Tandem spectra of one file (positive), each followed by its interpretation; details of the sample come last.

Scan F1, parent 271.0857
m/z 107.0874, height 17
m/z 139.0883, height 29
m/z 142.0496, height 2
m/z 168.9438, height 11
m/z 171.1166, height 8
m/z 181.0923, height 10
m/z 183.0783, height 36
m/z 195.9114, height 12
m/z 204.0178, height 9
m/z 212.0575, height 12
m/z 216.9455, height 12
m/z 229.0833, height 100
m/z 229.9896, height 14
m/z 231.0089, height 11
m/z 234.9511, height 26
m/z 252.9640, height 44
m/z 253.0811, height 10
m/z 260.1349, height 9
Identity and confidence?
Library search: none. No formula scored well. Small ions: 139.0883 C7H11N2O+, 107.0874 C8H11+. Observed at 111 s.

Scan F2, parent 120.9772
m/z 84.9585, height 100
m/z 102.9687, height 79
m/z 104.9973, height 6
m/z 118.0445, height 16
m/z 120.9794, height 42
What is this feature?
Reads as inorganic or metal-containing ion. A better scan would help confirm this. Confidence 0.73. Observed at 112 s.

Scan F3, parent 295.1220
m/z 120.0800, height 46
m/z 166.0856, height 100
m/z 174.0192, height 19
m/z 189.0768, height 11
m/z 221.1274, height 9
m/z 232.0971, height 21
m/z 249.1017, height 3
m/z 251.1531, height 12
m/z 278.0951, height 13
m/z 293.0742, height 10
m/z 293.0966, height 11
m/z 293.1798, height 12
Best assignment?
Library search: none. Tentative formulas, best first: C13H19N4O2S+, score 0.62; C16H15N4O2+, score 0.11. If right, neutral C13H18N4O2S, [M+H]+. If C13H19N4O2S+: peaks explained: 278.0951 C13H16N3O2S+, 251.1531 C12H19N4O2+, 221.1274 C12H17N2O2+, 189.0768 C9H9N4O+, 166.0856 C9H12NO2+, 120.0800 C8H10N+. Losses from the precursor: NH3 to 278.0951. Observed at 116 s.

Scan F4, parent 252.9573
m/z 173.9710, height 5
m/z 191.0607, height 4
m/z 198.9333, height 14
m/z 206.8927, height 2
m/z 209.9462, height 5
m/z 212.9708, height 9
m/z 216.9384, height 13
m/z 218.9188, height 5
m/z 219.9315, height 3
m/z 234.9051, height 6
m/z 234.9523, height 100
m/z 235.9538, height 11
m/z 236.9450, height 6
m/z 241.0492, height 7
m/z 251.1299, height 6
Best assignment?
Reads as inorganic or metal-containing ion. Confidence 0.80. Observed at 131 s.

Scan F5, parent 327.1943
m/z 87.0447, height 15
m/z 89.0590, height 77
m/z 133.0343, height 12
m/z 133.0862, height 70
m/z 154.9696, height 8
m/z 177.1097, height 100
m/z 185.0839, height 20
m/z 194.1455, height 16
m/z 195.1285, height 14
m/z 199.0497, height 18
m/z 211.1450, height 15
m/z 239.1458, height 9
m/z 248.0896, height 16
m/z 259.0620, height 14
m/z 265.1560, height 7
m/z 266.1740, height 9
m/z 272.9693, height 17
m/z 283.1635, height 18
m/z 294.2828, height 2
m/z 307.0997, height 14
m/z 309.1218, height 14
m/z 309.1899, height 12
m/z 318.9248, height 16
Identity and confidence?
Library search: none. No formula scored well. Small ions: 89.0590 C4H9O2+, 87.0447 C4H7O2+. Possible markers: 89.0590 (polyethylene glycol unit). Observed at 138 s.

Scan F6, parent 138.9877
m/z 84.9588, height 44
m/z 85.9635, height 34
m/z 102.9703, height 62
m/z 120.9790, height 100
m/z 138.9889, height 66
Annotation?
Reads as inorganic or metal-containing ion. A better scan would help confirm this. Confidence 0.74. Observed at 143 s.

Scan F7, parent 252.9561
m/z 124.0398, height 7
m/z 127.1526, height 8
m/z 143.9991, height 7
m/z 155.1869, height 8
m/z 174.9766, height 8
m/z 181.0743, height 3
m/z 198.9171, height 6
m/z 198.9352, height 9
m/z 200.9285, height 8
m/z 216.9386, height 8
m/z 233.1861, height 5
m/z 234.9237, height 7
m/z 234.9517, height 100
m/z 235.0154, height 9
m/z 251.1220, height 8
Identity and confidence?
Reads as inorganic or metal-containing ion. A better scan would help confirm this. Confidence 0.66. Observed at 144 s.

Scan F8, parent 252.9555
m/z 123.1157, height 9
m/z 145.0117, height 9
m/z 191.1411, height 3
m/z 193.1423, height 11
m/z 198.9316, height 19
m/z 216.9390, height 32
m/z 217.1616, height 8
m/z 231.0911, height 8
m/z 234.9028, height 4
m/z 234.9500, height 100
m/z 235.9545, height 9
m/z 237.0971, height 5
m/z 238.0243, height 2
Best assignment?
Reads as inorganic or metal-containing ion. Confidence 0.80. Observed at 145 s.

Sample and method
Organism: Homo sapiens
MS platform: maXis
Clinical group: healthy
Extract: ethanol-water 1:1
Material: facial skin swab
Method: C18 reverse phase, ESI positive, maXis
Project: Shiseido skin samples
Tags: skin, beauty products
